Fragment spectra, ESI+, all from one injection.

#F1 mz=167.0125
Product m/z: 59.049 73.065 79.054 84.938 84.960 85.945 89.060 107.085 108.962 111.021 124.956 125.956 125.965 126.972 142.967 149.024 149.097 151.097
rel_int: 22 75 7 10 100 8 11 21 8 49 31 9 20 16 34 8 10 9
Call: Low-mass fragments fit 59.049 C3H7O+. No confident formula. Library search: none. Eluted at 10.4 min.

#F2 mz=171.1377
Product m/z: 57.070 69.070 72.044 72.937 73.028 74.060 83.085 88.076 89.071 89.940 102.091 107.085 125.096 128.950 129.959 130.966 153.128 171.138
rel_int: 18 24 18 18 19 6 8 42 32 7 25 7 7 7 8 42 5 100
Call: C10H19O2+; most likely C10H18O2 as [M+H]+. No structure assigned. Eluted at 10.4 min.

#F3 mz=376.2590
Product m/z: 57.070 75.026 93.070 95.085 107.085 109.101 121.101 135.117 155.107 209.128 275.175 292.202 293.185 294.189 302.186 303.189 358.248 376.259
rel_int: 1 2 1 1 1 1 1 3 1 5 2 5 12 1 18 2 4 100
assignment: [C4H9+ (piece *C(C)(C)C)] - - [C7H11+] [C8H11+] - [C9H13+] [C10H15+] [C9H15O2+] [C11H17N2O2+] [C16H23N2O2+ (piece *c1cc(NC(=O)C(C)(C)C)cc(NC(=O)C(C)(C)C)c1)] [C16H26N3O2+ (piece *Nc1cc(NC(=O)C(C)(C)C)cc(NC(=O)C(C)(C)C)c1)] [C16H25N2O3+ (loss of C5H9N)] - [C17H24N3O2+ (loss of C4H10O)] - [C21H32N3O2+ (loss of H2O)] [C21H34N3O3+ (precursor)]
Call: Likely CC(C)(C)C(=O)Nc1cc(NC(=O)C(C)(C)C)cc(NC(=O)C(C)(C)C)c1 (C21H33N3O3, [M+H]+). Eluted at 10.4 min.
Candidates for C21H33N3O3 [M+H]+, with the chance of each: CC(C)(C)C(=O)Nc1cc(NC(=O)C(C)(C)C)cc(NC(=O)C(C)(C)C)c1 75%; none of these 25%

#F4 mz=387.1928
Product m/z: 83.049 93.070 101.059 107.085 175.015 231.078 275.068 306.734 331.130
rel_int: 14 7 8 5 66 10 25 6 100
assignment: [C5H7O+] [C7H9+] [C5H9O2+] [C8H11+] - [C12H11N2O3+] [C13H11N2O5+] - [C17H19N2O5+ (loss of C4H8)]
Call: Best ion formula, uncertain: C21H27N2O5+. This scan alone may not settle the call. Eluted at 10.5 min.

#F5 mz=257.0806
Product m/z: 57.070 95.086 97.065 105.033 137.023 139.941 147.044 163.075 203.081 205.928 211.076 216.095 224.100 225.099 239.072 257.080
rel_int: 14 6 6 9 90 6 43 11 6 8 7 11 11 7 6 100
assignment: - - - [C7H5O+] [C7H5O3+] - [C9H7O2+] - - - [C14H11O2+ (loss of CH2O2)] - - - [C15H11O3+ (loss of H2O)] [C15H13O4+ (precursor)]
Call: [M+H]+ of C15H12O4; a weak lead is isoliquiritigenin, O=C(C=Cc1ccc(O)cc1)c1ccc(O)cc1O or something close to it. Eluted at 10.5 min.
Candidates for C15H12O4 [M+H]+, with the chance of each: isoliquiritigenin, O=C(C=Cc1ccc(O)cc1)c1ccc(O)cc1O 18%; O=C1C(=C2C=CC(O)=CC2)COc2cc(O)ccc21 9%; Liquiritigenin, O=C1CC(c2ccc(O)cc2)Oc2cc(O)ccc21 8%; none of these 65%

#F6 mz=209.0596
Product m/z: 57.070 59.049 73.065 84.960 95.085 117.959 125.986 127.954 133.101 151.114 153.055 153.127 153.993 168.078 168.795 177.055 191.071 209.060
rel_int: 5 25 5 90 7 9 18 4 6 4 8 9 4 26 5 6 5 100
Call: Low-mass fragments fit 59.049 C3H7O+, 57.070 C4H9+. No confident formula. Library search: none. Eluted at 10.5 min.

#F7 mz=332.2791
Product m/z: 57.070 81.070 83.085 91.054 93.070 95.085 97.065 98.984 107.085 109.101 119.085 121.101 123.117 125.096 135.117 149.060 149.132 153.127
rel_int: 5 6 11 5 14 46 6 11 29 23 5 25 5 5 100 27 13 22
assignment: [C4H9+] [C6H9+] [C6H11+] [C7H7+] [C7H9+] [C7H11+] [C6H9O+] - [C8H11+] [C8H13+] [C9H11+] [C9H13+] [C9H15+] [C8H13O+] [C10H15+] - [C11H17+] [C10H17O+]
Call: C18H38NO4+; most likely C18H34O4 as [M+NH4]+. No structure assigned. Eluted at 10.5 min.

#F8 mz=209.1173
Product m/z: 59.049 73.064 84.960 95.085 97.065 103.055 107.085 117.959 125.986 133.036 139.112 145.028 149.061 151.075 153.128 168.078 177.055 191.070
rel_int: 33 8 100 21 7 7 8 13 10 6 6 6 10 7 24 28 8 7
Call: Best ion formula, uncertain: C12H17O3+. Eluted at 10.5 min.

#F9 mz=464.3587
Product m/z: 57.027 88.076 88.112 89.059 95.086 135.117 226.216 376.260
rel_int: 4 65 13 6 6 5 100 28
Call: Low-mass fragments fit 89.059 C4H9O2+, 88.112 C5H14N+, 88.076 C4H10NO+. No confident formula. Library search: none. Eluted at 10.5 min.

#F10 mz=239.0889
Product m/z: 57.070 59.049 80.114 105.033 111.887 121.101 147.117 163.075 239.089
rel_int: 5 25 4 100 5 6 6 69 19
assignment: [C4H9+] [C3H7O+] - [C7H5O+] - [C9H13+] - [C10H11O2+ (loss of H5NaO3)] [C10H16NaO5+ (precursor)]
Call: [M+Na]+ of C10H16O5; best candidate, uncertain: Lactone G (AA-DEG), O=C1CCCCC(=O)OCCOCCO1. Another ion of the same compound would help confirm this. Eluted at 10.5 min.

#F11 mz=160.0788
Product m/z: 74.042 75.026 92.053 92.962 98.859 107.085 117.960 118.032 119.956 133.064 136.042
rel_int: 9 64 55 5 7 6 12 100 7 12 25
assignment: - [C3H7S+ (loss of C4H7NO)] [C3H10NS+ (loss of C4H4O)] - - - - [C4H8NOS+ (loss of C3H6)] - - -
Call: Best ion formula, uncertain: C7H14NOS+. Eluted at 10.5 min.

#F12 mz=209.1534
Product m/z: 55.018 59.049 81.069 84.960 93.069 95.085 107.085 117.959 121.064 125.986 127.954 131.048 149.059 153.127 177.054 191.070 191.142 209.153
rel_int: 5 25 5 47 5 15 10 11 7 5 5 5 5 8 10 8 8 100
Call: The ion is C13H21O2+. Eluted at 10.5 min.

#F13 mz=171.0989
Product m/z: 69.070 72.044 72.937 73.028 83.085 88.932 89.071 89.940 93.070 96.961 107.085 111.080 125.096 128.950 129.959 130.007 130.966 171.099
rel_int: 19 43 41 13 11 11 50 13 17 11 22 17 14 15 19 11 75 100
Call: No confident formula. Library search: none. Eluted at 10.6 min.

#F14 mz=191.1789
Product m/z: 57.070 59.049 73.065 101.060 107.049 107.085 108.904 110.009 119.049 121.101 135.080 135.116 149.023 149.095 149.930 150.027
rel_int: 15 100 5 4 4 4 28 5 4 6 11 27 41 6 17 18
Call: Best ion formula, uncertain: C14H23+. Another ion of the same compound would help confirm this. Much of the strong signal is not assigned to this ion. Eluted at 10.6 min.

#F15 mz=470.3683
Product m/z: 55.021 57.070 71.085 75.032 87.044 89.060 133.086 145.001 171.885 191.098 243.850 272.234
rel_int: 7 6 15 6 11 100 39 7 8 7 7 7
assignment: - [C4H9+] [C5H11+] - [C4H7O2+] [C4H9O2+] [C6H13O3+] - - - - -
Call: [M+NH4]+ of C23H48O8; a weak lead is CCCCCCCCCOCCOCCOCCOCCOCCOCCOCCO or something close to it. Likely class: Organooxygen compounds. Eluted at 10.6 min.
Candidates for C23H48O8 [M+NH4]+, with the chance of each: CCCCCCCCCOCCOCCOCCOCCOCCOCCOCCO 41%; CCC(C)CCCCCOCCOCCOCCOCCOCCOCCOCCO (in silico) 3%; CC(C)CCCCCCOCCOCCOCCOCCOCCOCCOCCO (in silico) 3%; none of these 53%

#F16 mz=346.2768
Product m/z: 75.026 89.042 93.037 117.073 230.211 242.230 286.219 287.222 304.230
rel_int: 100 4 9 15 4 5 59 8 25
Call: Losses from the precursor: C3H6 to 304.230. Formula candidates: C19H40NO2S+ (83% of fragment height). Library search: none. Eluted at 10.6 min.

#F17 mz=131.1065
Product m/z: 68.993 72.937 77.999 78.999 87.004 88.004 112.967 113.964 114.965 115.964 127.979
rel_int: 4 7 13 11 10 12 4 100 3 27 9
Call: Best ion formula, uncertain: C7H15O2+. The call may need more than this one scan. Much of the strong signal is not assigned to this ion. Eluted at 10.6 min.

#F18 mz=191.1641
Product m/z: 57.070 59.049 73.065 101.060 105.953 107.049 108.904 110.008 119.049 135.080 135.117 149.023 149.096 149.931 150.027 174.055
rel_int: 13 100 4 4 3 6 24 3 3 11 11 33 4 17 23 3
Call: C10H23O3+; most likely C10H22O3 as [M+H]+. No structure assigned. Eluted at 10.6 min.

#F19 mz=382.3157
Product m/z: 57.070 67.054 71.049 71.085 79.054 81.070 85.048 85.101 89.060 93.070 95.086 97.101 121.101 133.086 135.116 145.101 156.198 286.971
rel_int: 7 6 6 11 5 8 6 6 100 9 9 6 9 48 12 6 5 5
assignment: [C4H9+] [C5H7+] [C4H7O+] [C5H11+] [C6H7+] [C6H9+] - [C6H13+] [C4H9O2+] [C7H9+] [C7H11+] [C7H13+] [C9H13+] [C6H13O3+] [C10H15+] [C11H13+] - -
Call: C19H44NO6+; most likely C19H40O6 as [M+NH4]+. No structure assigned. This scan alone may not settle the call. Eluted at 10.6 min.
Candidates for C19H40O6 [M+NH4]+, with the chance of each: 3,6,9,12,15-Pentaoxatetracosan-1-ol, CCCCCCCCCOCCOCCOCCOCCOCCO 33%; CCC(C)CCCCCOCCOCCOCCOCCOCCO 7%; CCCCCCC(C)COCCOCCOCCOCCOCCO 6%; CCCC(C)CCCCOCCOCCOCCOCCOCCO 5%; CCCCCC(C)CCOCCOCCOCCOCCOCCO 5%; none of these 44%

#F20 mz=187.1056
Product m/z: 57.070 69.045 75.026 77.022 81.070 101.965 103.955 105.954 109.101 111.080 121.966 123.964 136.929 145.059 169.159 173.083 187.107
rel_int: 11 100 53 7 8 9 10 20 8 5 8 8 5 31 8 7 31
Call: Losses from the precursor: C3H6 to 145.059. Low-mass fragments fit 145.059 C5H9N2O3+, 77.022 C2H5O3+, 69.045 C3H5N2+, 57.070 C4H9+. No confident formula. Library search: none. Eluted at 10.7 min.

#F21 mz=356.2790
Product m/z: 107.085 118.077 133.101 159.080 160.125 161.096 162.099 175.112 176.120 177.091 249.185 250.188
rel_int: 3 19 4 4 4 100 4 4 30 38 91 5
assignment: - - - [C11H11O+] - [C11H13O+] - - - [C11H13O2+] - -
Call: [M+NH4]+ of C20H34O4; best candidate, uncertain: 1,4-bis(2-tert-butylperoxypropan-2-yl)benzene, CC(C)(C)OOC(C)(C)c1ccc(C(C)(C)OOC(C)(C)C)cc1. Eluted at 10.7 min.
Candidates for C20H34O4 [M+NH4]+, with the chance of each: 1,4-bis(2-tert-butylperoxypropan-2-yl)benzene, CC(C)(C)OOC(C)(C)c1ccc(C(C)(C)OOC(C)(C)C)cc1 57%; none of these 43%

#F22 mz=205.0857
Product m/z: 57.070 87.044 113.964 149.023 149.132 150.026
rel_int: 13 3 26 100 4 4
assignment: [C4H9+ (piece *CCCC)] - - [C8H5O3+ (piece *C(=O)c1ccccc1C(=O)O)] - -
Call: Likely Monobutyl phthalate, CCCCOC(=O)c1ccccc1C(=O)O (C12H14O4, [M+H-H2O]+). Eluted at 10.7 min.
Candidates for C12H14O4 [M+H-H2O]+, with the chance of each: Monobutyl phthalate, CCCCOC(=O)c1ccccc1C(=O)O 73%; none of these 27%

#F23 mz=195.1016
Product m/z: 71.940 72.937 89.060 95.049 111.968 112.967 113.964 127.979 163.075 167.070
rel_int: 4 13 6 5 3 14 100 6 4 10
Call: C11H15O3+; most likely C11H14O3 as [M+H]+. No structure assigned. Much of the strong signal is not assigned to this ion. Eluted at 10.7 min.

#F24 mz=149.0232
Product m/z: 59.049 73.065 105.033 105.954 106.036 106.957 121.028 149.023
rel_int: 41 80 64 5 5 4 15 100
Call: Best ion formula, uncertain: C8H5O3+. This scan alone may not settle the call. Eluted at 10.7 min.

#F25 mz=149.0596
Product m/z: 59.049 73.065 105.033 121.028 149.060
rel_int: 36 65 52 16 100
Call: The ion is C9H9O2+. Eluted at 10.8 min.

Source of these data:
Listed for the study as a whole: Bacteria, Fungi
Instrument: Q Exactive Plus
Extract: ethanol swab extract
Method: reverse phase LC-MS/MS, Q Exactive Plus
Material: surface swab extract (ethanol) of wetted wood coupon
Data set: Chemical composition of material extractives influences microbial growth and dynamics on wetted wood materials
